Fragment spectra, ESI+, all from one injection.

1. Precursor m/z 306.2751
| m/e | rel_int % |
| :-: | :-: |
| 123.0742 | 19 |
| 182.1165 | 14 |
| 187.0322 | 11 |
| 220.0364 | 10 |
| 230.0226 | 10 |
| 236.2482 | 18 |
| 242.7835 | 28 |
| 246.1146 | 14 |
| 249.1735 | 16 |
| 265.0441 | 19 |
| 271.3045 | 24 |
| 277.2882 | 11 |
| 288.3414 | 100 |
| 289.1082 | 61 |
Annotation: Best ion formula, uncertain: C18H37NNaO+. Another ion of the same compound would help confirm this. Much of the strong signal is not assigned to this ion. Retention time: 1833 s.

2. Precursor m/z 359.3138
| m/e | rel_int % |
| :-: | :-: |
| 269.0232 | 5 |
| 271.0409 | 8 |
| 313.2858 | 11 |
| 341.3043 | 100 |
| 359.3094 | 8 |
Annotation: Likely formula C21H42O4 ([M+H]+, ion C21H43O4+). Retention time: 1861 s.

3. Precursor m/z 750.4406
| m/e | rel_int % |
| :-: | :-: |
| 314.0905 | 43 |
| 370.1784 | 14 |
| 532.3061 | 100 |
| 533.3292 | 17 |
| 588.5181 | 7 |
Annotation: Likely formula C44H61N3O6 ([M+Na]+, ion C44H61N3NaO6+). A better scan would help confirm this. Retention time: 1923 s.
Ranked candidates for C44H61N3O6 [M+Na]+: 17% CC(C)(C)c1cc(Cn2c(=O)n(Cc3cc(C(C)(C)C)c(O)c(C(C)(C)C)c3)c(=O)n(Cc3cc(C(C)(C)C)c(O)c(C(C)(C)C)c3)c2=O)ccc1O | 83% something else

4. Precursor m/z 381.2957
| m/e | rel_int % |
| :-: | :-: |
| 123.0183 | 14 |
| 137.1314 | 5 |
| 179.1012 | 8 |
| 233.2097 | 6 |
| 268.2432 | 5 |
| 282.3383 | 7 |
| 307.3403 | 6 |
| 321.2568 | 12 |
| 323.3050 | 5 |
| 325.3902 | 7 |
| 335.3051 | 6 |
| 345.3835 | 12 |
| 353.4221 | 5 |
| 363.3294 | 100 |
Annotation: Best ion formula, uncertain: C21H42NaO4+. Another ion of the same compound would help confirm this. Retention time: 1838 s.

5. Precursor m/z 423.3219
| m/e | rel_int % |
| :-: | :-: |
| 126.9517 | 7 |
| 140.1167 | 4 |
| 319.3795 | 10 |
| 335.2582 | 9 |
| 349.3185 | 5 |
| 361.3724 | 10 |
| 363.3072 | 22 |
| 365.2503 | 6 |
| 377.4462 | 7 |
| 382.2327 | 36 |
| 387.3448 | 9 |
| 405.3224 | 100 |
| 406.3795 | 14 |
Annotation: Best ion formula, uncertain: C27H44NaO2+. Another ion of the same compound would help confirm this. Much of the strong signal is not assigned to this ion. Retention time: 1875 s.

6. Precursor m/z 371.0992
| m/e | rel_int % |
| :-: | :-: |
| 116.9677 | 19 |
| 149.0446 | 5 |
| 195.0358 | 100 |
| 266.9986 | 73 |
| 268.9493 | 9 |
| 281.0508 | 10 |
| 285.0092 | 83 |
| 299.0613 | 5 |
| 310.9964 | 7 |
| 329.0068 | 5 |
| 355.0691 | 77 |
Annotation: Likely siloxane background ion. Retention time: 1815 s.

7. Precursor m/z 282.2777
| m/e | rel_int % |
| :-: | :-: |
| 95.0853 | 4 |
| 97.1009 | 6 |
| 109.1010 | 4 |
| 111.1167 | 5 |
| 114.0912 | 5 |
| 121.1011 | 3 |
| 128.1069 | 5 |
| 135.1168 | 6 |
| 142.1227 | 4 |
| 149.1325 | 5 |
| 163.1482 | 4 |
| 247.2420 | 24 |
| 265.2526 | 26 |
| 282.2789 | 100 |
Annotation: A weak lead: FA 18:1 amide, C18H35NO, [M+H]+. Retention time: 1845 s.

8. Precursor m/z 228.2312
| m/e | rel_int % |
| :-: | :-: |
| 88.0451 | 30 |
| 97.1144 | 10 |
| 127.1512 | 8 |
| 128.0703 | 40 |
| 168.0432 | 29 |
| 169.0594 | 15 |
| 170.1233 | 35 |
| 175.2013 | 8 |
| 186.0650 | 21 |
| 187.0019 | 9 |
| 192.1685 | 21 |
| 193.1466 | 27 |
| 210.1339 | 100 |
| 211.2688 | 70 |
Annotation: Best ion formula, uncertain: C14H30NO+. A better scan would help confirm this. Much of the strong signal is not assigned to this ion. Retention time: 1876 s.

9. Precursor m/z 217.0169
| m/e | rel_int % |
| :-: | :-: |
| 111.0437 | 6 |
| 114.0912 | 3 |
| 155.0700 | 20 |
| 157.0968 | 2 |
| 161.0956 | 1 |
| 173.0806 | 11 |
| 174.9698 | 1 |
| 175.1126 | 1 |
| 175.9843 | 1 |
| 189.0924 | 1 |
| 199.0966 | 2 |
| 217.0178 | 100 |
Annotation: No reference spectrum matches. No confident formula. Low-mass fragments fit 111.0437 C6H7O2+. Retention time: 1848 s.

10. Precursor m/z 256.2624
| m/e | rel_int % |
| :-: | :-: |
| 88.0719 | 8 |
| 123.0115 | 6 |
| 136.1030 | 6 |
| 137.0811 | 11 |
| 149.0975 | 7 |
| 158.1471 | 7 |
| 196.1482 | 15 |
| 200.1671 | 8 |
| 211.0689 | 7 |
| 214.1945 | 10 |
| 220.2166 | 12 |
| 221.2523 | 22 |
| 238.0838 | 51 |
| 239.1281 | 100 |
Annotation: Best ion formula, uncertain: C16H34NO+. Much of the strong signal is not assigned to this ion. Retention time: 1871 s.

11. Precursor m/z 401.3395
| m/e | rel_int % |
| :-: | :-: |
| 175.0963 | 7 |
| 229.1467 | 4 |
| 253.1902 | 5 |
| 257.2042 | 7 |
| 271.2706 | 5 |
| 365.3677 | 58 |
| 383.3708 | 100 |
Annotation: Best ion formula, uncertain: C27H45O2+. A better scan would help confirm this. Much of the strong signal is not assigned to this ion. Retention time: 1870 s.

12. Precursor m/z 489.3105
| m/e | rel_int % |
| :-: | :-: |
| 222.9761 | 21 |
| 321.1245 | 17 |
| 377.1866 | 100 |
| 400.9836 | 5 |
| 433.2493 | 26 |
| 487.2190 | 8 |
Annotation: Likely formula C29H45O4P ([M+H]+, ion C29H46O4P+). Retention time: 1902 s.
Ranked candidates for C29H45O4P [M+H]+: 37% bis(2,4-ditert-butylphenyl) methyl phosphate, COP(=O)(Oc1ccc(C(C)(C)C)cc1C(C)(C)C)Oc1ccc(C(C)(C)C)cc1C(C)(C)C | 63% something else

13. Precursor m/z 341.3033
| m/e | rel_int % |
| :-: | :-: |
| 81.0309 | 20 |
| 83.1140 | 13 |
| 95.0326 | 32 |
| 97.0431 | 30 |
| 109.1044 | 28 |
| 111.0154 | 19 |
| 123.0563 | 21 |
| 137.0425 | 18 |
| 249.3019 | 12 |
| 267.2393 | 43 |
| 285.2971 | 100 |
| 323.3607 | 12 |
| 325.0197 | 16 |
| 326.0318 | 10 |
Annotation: Ion formula C21H41O3+; adduct and structure open. A better scan would help confirm this. Much of the strong signal is not assigned to this ion. Retention time: 1842 s.

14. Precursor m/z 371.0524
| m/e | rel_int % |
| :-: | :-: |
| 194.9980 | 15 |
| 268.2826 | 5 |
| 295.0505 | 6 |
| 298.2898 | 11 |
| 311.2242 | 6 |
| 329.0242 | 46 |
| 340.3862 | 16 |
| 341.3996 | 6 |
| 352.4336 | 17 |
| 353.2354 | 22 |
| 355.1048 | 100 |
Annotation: Likely metal adduct ion. A better scan would help confirm this. Retention time: 1890 s.

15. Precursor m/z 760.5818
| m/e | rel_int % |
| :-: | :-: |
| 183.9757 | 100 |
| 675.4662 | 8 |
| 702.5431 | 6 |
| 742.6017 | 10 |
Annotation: A weak lead: PC 34:1, C42H83NO8P, [M]+. Retention time: 1880 s.

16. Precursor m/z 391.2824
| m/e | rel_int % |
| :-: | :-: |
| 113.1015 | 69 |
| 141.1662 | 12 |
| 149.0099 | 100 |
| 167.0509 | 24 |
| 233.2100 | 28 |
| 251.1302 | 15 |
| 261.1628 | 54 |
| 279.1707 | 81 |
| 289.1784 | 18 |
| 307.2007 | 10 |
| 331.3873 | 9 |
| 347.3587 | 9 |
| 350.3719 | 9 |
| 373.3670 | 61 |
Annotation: Fragments: 289.1784 C18H25O3+, 233.2100 C13H29O3+. Best ion formula, uncertain: C24H39O4+. Much of the strong signal is not assigned to this ion. Retention time: 1878 s.

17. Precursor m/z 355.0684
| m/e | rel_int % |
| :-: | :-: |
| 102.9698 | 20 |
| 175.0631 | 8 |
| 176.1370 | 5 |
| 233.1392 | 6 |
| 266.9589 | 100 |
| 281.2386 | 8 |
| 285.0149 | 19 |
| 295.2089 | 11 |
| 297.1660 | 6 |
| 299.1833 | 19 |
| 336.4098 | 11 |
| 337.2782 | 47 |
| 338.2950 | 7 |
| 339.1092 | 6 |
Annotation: Likely siloxane background ion. A better scan would help confirm this. Retention time: 1889 s.

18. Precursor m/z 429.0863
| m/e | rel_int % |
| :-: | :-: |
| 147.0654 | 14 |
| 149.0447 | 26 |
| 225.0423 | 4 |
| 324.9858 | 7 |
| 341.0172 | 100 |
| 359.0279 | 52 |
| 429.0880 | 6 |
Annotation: Likely siloxane background ion. Retention time: 1826 s.

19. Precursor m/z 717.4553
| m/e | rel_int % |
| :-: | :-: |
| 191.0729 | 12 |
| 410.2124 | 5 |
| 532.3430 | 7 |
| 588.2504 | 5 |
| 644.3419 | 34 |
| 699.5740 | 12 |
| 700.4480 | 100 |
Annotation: Best ion formula, uncertain: C42H61N4O6+. A better scan would help confirm this. Much of the strong signal is not assigned to this ion. Retention time: 1820 s.

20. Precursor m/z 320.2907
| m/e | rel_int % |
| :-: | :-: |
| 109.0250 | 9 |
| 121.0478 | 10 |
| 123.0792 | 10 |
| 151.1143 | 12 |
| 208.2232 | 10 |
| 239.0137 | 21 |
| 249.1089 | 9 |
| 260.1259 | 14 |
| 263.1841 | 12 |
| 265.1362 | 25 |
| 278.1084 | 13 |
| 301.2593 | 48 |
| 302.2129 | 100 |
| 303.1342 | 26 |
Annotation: Best ion formula, uncertain: C19H39NNaO+. Another ion of the same compound would help confirm this. Much of the strong signal is not assigned to this ion. Retention time: 1902 s.

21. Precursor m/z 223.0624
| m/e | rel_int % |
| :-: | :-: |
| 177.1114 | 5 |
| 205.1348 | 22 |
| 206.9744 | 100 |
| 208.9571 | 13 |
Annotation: Likely siloxane background ion. A better scan would help confirm this. Retention time: 1834 s.

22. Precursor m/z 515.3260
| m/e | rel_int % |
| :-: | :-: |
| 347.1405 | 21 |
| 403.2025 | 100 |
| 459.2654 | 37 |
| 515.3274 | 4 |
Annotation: Fragments: 459.2654 C27H40O4P+, 403.2025 C23H32O4P+, 347.1405 C19H24O4P+. Likely formula C31H47O4P ([M+H]+, ion C31H48O4P+). Retention time: 1886 s.

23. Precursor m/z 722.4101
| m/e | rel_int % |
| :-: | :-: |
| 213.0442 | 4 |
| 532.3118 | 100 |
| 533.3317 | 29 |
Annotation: [M+Na]+ of C42H57N3O6; best candidate, uncertain: Antioxidant TH-1790, Cc1cc(C(C)(C)C)c(O)c(C)c1Cn1c(=O)n(Cc2c(C)cc(C(C)(C)C)c(O)c2C)c(=O)n(Cc2c(C)cc(C(C)(C)C)c(O)c2C)c1=O. Class: Benzene and substituted derivatives. A better scan would help confirm this. Retention time: 1823 s.
Ranked candidates for C42H57N3O6 [M+Na]+: 53% Antioxidant TH-1790, Cc1cc(C(C)(C)C)c(O)c(C)c1Cn1c(=O)n(Cc2c(C)cc(C(C)(C)C)c(O)c2C)c(=O)n(Cc2c(C)cc(C(C)(C)C)c(O)c2C)c1=O | 3% CCc1cc(Cn2c(=O)n(Cc3cc(CC)c(O)c(C(C)(C)C)c3)c(=O)n(Cc3cc(CC)c(O)c(C(C)(C)C)c3)c2=O)cc(C(C)(C)C)c1O | 3% CC(C)c1cc(Cn2c(=O)n(Cc3cc(C(C)C)c(O)c(C(C)C)c3)c(=O)n(Cc3cc(C(C)C)c(O)c(C(C)C)c3)c2=O)cc(C(C)C)c1O | 41% something else

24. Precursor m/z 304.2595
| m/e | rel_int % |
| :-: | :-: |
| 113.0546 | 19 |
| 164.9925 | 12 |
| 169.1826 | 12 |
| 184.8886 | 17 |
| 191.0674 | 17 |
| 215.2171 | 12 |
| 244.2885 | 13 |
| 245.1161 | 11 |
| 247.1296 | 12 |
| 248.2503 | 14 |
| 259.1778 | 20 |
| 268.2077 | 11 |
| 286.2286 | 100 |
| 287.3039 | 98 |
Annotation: Ion formula C18H35NNaO+; adduct and structure open. Another ion of the same compound would help confirm this. Retention time: 1872 s.

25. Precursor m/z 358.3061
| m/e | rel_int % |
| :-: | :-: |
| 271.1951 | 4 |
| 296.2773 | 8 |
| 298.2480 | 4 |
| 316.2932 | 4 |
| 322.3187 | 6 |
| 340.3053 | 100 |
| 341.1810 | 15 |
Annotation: Ion formula C22H41NNaO+; adduct and structure open. Another ion of the same compound would help confirm this. Retention time: 1913 s.

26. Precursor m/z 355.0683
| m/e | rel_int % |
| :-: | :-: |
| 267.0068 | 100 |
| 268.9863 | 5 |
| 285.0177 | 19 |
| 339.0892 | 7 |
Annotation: Likely siloxane background ion. A better scan would help confirm this. Retention time: 1814 s.

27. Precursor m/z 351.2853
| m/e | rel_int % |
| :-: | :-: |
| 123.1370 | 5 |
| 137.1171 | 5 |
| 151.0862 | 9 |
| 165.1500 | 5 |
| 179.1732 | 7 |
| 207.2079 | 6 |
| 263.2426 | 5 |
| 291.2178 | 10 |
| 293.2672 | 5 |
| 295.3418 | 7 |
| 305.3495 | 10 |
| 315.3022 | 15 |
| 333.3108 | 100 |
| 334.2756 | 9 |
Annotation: Best ion formula, uncertain: C20H40NaO3+. Another ion of the same compound would help confirm this. Much of the strong signal is not assigned to this ion. Retention time: 1920 s.

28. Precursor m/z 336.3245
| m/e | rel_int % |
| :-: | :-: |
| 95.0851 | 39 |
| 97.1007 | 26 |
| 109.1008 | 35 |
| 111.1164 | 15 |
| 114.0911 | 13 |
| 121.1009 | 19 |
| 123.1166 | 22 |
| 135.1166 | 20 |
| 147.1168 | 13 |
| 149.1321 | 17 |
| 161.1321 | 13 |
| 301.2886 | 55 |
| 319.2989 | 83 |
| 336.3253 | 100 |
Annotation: A weak lead: FA 22:2 amide, C22H41NO, [M+H]+. Retention time: 1913 s.

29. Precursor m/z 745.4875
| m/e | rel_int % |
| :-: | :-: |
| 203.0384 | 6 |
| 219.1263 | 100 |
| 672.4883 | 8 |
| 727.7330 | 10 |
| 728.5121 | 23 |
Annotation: Best ion formula, uncertain: C44H65N4O6+. Another ion of the same compound would help confirm this. Retention time: 1924 s.

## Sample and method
Species: Homo sapiens
Instrument: LTQ Orbitrap Velos
This injection: method: lipidomics, positive mode; treatment: MERS-CoV expressing RFP infection; time: 12 hours; material: Calu-3 2B4 cells
Title: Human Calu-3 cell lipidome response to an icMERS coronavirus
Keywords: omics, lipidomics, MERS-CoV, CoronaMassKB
